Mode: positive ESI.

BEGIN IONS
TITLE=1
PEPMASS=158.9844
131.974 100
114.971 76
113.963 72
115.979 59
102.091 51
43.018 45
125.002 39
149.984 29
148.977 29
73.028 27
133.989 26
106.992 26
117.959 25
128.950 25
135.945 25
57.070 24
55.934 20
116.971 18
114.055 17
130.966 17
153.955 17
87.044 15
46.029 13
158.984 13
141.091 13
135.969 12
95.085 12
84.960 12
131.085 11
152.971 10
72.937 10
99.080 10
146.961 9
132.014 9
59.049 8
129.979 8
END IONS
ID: Reads as iron adduct ion (FeC3H7N2O2+). RT = 17.7 min

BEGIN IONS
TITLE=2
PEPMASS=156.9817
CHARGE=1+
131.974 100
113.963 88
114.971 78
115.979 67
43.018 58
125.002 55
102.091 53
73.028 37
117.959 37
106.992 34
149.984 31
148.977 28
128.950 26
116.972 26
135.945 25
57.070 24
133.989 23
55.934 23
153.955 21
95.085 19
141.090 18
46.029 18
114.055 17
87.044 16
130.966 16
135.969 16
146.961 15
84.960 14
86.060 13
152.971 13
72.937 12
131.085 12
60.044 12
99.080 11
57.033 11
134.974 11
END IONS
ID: Mass differences fit C2H4 to 128.950, C2H2O to 114.971. RT = 17.9 min

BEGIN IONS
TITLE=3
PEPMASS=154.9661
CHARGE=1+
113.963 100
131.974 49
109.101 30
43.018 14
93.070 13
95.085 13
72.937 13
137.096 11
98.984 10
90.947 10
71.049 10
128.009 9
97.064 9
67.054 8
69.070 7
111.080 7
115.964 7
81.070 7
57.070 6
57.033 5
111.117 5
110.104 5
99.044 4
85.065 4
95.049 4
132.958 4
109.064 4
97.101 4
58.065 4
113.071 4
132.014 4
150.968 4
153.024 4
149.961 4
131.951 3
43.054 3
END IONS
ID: Reads as iron adduct ion (FeC4H5NO2+). RT = 17.9 min

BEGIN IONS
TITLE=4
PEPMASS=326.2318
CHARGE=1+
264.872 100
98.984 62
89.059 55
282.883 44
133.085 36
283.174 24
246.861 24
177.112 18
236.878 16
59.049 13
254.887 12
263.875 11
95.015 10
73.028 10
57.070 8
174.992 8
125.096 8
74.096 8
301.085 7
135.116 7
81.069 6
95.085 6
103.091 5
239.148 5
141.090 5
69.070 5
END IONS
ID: Best ion formula, uncertain: C18H32NO4+. Much of the strong signal is not assigned to this ion. RT = 17.9 min

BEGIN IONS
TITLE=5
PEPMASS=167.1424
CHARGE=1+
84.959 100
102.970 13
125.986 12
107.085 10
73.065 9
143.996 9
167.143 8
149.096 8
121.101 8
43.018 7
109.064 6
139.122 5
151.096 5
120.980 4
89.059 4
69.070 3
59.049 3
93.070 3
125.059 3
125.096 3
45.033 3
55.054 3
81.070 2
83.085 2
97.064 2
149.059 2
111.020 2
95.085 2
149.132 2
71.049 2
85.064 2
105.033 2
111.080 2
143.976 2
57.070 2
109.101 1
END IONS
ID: Ion formula C11H19O+; adduct and structure open. Much of the strong signal is not assigned to this ion. RT = 18.0 min

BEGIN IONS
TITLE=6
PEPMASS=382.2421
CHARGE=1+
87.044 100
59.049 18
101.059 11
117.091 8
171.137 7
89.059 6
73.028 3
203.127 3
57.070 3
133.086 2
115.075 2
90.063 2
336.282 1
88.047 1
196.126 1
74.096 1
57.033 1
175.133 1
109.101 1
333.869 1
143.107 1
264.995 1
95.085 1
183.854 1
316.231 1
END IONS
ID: Candidate ion formulas, none certain: C17H36NO8+ (87% of fragment height). Top candidate: [M+NH4]+ of C17H32O8. Assuming C17H36NO8+: assigned ions: 171.137 C10H19O2+, 117.091 C6H13O2+, 101.059 C5H9O2+, 89.059 C4H9O2+, 87.044 C4H7O2+, 59.049 C3H7O+. RT = 18.0 min

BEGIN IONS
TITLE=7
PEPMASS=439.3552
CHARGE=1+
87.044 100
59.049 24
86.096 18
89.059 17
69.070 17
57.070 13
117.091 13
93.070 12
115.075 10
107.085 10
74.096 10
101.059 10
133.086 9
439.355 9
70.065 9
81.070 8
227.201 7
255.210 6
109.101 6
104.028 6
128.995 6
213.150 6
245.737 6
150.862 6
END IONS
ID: Fragments with one fitting formula: 133.086 C6H13O3+, 117.091 C6H13O2+, 115.075 C6H11O2+, 109.101 C8H13+, 107.085 C8H11+, 101.059 C5H9O2+, 93.070 C7H9+, 89.059 C4H9O2+, 87.044 C4H7O2+, 86.096 C5H12N+, 81.070 C6H9+, 74.096 C4H12N+, 70.065 C4H8N+, 69.070 C5H9+, 59.049 C3H7O+, 57.070 C4H9+. Often a marker: 89.059 (polyethylene glycol unit), 86.096 (leucine or isoleucine immonium); isomers are possible. RT = 18.0 min

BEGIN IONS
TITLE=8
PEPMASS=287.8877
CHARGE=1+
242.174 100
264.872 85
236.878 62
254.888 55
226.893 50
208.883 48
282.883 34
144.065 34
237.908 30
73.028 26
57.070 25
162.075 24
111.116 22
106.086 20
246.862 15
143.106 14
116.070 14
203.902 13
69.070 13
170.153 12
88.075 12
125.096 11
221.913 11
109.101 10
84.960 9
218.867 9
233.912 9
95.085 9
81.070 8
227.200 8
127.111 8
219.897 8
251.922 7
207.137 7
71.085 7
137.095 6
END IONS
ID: Fragments with one fitting formula: 81.070 C6H9+, 73.028 C3H5O2+, 71.085 C5H11+, 69.070 C5H9+, 57.070 C4H9+. RT = 18.1 min

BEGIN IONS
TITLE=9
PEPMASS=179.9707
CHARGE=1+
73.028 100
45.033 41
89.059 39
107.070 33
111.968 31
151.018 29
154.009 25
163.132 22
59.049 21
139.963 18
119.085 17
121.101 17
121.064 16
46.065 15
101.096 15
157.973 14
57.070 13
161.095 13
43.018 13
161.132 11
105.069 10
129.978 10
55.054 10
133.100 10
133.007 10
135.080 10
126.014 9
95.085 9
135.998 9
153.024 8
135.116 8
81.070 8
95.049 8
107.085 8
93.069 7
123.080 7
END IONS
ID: Fragments with one fitting formula: 43.018 C2H3O+. RT = 18.1 min

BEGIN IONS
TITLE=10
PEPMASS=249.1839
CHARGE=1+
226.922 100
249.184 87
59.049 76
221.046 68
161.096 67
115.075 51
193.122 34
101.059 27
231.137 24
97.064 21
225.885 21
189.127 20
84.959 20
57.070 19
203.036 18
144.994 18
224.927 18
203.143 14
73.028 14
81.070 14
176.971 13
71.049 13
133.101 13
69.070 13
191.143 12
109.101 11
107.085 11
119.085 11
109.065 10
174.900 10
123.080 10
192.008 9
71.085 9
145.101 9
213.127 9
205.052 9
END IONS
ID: Best ion formula, uncertain: C16H25O2+. RT = 18.1 min.
Peak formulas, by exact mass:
249.184 C16H25O2+ precursor
203.143 C14H19O+ loss of C2H6O
193.122 C12H17O2+ loss of C4H8
191.143 C13H19O+ loss of C3H6O
189.127 C13H17O+ loss of C3H8O
161.096 C11H13O+ loss of C5H12O
145.101 C11H13+ loss of C5H12O2
133.101 C10H13+ loss of C6H12O2
123.080 C8H11O+ loss of C8H14O
119.085 C9H11+ loss of C7H14O2
115.075 C6H11O2+ loss of C10H14
109.101 C8H13+ loss of C8H12O2
109.065 C7H9O+ loss of C9H16O
107.085 C8H11+ loss of C8H14O2
101.059 C5H9O2+ loss of C11H16
97.064 C6H9O+ loss of C10H16O
81.070 C6H9+ loss of C10H16O2
73.028 C3H5O2+ loss of C13H20
71.085 C5H11+ loss of C11H14O2
71.049 C4H7O+ loss of C12H18O
69.070 C5H9+ loss of C11H16O2
59.049 C3H7O+ loss of C13H18O
57.070 C4H9+ loss of C12H16O2

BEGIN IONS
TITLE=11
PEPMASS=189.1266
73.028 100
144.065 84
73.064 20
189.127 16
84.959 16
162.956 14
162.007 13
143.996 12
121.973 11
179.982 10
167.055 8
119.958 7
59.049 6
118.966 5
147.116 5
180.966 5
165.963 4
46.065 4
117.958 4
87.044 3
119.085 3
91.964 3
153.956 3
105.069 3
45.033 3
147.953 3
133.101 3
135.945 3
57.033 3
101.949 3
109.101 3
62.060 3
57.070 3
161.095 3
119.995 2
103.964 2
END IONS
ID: Best ion formula, uncertain: C13H17O+. This spectrum alone may not be enough to confirm it. Much of the strong signal is not assigned to this ion. RT = 18.1 min

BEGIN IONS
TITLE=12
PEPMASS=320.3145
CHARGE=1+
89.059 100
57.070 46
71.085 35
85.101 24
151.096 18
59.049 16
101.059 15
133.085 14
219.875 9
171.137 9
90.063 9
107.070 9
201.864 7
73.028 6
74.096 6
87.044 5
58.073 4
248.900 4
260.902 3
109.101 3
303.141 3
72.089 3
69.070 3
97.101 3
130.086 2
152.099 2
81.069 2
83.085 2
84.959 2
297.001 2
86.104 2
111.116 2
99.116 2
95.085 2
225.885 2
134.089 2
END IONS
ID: Best ion formula, uncertain: C18H42NO3+. RT = 18.2 min.
Peak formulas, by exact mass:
171.137 C10H19O2+ loss of C8H23NO
107.070 C4H11O3+
101.059 C5H9O2+
87.044 C4H7O2+
85.101 C6H13+
73.028 C3H5O2+
71.085 C5H11+
59.049 C3H7O+
57.070 C4H9+
Chance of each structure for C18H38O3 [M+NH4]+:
2-(2-tetradecoxyethoxy)ethanol, CCCCCCCCCCCCCCOCCOCCO (0.23)
other (0.77)

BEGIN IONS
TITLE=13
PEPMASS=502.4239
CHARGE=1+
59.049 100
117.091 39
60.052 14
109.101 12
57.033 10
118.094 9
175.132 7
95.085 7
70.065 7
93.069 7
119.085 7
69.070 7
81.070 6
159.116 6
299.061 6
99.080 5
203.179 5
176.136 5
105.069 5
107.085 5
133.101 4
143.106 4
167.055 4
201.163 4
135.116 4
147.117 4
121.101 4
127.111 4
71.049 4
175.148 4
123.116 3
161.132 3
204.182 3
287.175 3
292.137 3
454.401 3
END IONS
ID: Ion C32H56NO3+, likely [M+NH4]+ of C32H52O3; structure open. RT = 18.5 min.
Peak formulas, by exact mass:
203.179 C15H23+
175.132 C9H19O3+
159.116 C12H15+
143.106 C8H15O2+
133.101 C10H13+
119.085 C9H11+
117.091 C6H13O2+
109.101 C8H13+
107.085 C8H11+
105.069 C8H9+
99.080 C6H11O+
95.085 C7H11+
93.069 C7H9+
81.070 C6H9+
69.070 C5H9+
59.049 C3H7O+
57.033 C3H5O+

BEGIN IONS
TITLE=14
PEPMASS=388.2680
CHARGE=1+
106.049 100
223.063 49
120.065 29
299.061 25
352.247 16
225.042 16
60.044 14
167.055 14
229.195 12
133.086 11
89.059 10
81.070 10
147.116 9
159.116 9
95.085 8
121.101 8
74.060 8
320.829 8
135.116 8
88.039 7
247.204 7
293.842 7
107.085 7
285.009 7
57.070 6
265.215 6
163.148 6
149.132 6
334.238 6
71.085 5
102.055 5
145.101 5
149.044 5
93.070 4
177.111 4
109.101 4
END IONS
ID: Ion C20H38NO6+, likely [M+H]+ of C20H37NO6; structure open. RT = 18.5 min.
Peak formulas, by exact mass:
352.247 C20H34NO4+ loss of 2 H2O
265.215 C17H29O2+ loss of C3H9NO4
247.204 C17H27O+ loss of C3H11NO5
229.195 C17H25+ loss of C3H13NO6
177.111 C8H17O4+
167.055 C5H11O6+
163.148 C12H19+
159.116 C12H15+
149.132 C11H17+
149.044 C5H9O5+
147.116 C11H15+
145.101 C11H13+
135.116 C10H15+
133.086 C6H13O3+
121.101 C9H13+
120.065 C4H10NO3+
109.101 C8H13+
107.085 C8H11+
106.049 C3H8NO3+
102.055 C4H8NO2+
95.085 C7H11+
93.070 C7H9+
89.059 C4H9O2+
88.039 C3H6NO2+
81.070 C6H9+
74.060 C3H8NO+
71.085 C5H11+
60.044 C2H6NO+
57.070 C4H9+

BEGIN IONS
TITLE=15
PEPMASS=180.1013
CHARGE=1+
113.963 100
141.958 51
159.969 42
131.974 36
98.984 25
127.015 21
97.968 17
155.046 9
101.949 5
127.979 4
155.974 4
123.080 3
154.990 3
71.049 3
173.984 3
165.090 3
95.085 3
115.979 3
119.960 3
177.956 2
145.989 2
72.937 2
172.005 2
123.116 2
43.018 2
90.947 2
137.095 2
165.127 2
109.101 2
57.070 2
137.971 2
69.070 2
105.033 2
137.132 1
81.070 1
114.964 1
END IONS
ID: Likely inorganic or metal-containing ion. RT = 18.5 min

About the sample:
Source: Archangium primigenium
Instrument: Orbitrap Fusion
Method: Orbitrap Fusion
Study: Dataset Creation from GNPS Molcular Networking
Keywords: Archangium
